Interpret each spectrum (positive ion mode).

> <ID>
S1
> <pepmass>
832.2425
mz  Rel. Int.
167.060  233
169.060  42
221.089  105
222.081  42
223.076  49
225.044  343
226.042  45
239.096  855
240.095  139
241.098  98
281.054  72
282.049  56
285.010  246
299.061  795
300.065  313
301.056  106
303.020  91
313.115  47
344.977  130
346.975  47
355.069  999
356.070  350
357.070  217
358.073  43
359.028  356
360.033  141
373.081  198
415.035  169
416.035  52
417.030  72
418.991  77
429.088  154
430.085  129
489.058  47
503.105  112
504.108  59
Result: Likely siloxane background ion. (p = 0.95). Retention time: 618 s.

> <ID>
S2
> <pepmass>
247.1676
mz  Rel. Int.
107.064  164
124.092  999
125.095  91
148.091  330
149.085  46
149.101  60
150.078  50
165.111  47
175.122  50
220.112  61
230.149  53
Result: Ion formula probably C12H19N6+. The call may need more than this one scan. Some main peaks are unassigned, so the spectrum may be mixed. Retention time: 653 s.

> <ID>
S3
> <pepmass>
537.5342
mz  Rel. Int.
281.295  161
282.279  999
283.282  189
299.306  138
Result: Tentatively N-[2-(hexadecanoylamino)ethyl]hexadecanamide, CCCCCCCCCCCCCCCC(=O)NCCNC(=O)CCCCCCCCCCCCCCC or a related isomer (C34H68N2O2, [M+H]+). Class: Fatty Acyls. (p = 0.68). Retention time: 623 s.
Structure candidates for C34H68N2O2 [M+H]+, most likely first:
- N-[2-(hexadecanoylamino)ethyl]hexadecanamide, CCCCCCCCCCCCCCCC(=O)NCCNC(=O)CCCCCCCCCCCCCCC 68%
- none of these 32%

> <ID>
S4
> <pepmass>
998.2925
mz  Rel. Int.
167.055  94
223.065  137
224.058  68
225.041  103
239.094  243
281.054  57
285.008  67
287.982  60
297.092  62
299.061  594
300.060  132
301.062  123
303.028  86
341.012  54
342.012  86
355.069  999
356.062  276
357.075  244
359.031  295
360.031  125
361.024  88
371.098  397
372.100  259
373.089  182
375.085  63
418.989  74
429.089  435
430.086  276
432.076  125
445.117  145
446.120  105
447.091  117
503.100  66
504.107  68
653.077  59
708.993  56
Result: Likely siloxane background ion. (p = 0.95). Retention time: 624 s.

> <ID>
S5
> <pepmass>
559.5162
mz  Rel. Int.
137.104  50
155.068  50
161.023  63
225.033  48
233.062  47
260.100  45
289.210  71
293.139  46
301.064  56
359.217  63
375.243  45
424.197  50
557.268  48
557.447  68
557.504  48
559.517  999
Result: Ion formula C34H68N2NaO2+; adduct and structure open. Another ion of the same compound would help confirm this. Retention time: 619 s.

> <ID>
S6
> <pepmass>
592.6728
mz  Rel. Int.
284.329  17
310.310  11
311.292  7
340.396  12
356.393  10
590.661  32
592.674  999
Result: Ion formula probably C41H86N+. Retention time: 643 s.

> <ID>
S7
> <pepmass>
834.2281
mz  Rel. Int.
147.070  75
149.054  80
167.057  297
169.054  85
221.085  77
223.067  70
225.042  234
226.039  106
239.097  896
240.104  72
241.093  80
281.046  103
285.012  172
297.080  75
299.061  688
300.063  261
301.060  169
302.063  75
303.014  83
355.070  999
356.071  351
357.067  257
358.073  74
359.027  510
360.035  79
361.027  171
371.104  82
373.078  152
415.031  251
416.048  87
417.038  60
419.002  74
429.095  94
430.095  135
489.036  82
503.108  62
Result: Likely siloxane background ion. (p = 0.95). Retention time: 616 s.

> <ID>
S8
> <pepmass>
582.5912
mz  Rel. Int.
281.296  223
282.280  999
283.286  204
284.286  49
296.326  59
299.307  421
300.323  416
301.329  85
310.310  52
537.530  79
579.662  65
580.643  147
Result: Ion formula probably C36H76N3O2+. (p = 0.70). Retention time: 625 s.
Structure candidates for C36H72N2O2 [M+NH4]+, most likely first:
- N-[2-(hexadecanoylamino)ethyl]octadecanamide, CCCCCCCCCCCCCCCCCC(=O)NCCNC(=O)CCCCCCCCCCCCCCC 48%
- none of these 52%

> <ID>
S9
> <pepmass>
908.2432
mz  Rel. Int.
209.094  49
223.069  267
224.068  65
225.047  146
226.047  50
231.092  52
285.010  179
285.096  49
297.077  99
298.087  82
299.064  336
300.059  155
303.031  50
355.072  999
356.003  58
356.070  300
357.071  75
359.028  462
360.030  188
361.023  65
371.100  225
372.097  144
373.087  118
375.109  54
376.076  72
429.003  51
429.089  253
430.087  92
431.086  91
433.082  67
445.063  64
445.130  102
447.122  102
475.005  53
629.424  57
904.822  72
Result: Likely siloxane background ion. (p = 0.95). Retention time: 657 s.

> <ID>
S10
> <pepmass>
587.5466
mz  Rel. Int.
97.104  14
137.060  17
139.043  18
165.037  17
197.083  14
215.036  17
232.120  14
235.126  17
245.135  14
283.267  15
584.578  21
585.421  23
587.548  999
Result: Ion formula probably C36H72N2NaO2+. Another ion of the same compound would help confirm this. Retention time: 682 s.

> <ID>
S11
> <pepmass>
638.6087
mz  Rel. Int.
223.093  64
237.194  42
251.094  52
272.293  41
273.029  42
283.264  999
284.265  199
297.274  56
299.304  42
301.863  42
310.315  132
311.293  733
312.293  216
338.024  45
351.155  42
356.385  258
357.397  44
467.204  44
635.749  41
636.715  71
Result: Ion formula probably C40H80NO4+. A better scan would help confirm this. Retention time: 635 s.

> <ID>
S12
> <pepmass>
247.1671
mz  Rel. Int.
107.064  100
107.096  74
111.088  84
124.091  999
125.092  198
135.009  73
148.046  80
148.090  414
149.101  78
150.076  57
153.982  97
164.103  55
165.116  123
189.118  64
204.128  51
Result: Ion formula probably C12H19N6+. The call may need more than this one scan. Some main peaks are unassigned, so the spectrum may be mixed. Retention time: 618 s.

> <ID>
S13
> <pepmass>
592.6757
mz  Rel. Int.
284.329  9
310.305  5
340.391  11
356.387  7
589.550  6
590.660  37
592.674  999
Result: Candidate ion formulas, none certain: C41H86N+, score 0.12. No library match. Retention time: 673 s.

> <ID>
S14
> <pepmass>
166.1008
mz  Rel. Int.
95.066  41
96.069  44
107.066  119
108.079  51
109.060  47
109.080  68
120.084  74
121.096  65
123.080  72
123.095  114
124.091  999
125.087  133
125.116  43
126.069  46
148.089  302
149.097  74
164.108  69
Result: Precursor loses C2H2O to 124.091, HNCO to 123.095. Formula: undetermined. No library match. Retention time: 735 s.

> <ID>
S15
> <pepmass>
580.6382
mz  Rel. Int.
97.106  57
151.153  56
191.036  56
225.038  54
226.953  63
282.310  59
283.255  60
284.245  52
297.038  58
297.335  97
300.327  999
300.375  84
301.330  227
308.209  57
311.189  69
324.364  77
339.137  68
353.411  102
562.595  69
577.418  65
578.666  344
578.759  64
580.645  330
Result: Main product ions: 324.364 C22H46N+, 300.327 C19H42NO+. Ion formula probably C39H82NO+. (p = 0.64). Retention time: 668 s.

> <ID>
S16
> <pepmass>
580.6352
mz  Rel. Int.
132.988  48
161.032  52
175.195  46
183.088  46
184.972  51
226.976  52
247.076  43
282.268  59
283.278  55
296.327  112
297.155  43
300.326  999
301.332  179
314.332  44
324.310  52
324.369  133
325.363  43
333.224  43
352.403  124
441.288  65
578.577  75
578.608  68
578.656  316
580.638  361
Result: Ion formula probably C39H82NO+. A better scan would help confirm this. (p = 0.67). Retention time: 703 s.

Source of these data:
MS platform: maXis
Study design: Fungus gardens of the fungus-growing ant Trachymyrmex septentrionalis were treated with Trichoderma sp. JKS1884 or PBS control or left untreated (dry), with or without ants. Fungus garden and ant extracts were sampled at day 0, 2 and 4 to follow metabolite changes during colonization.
Run type: pooled QC
Title: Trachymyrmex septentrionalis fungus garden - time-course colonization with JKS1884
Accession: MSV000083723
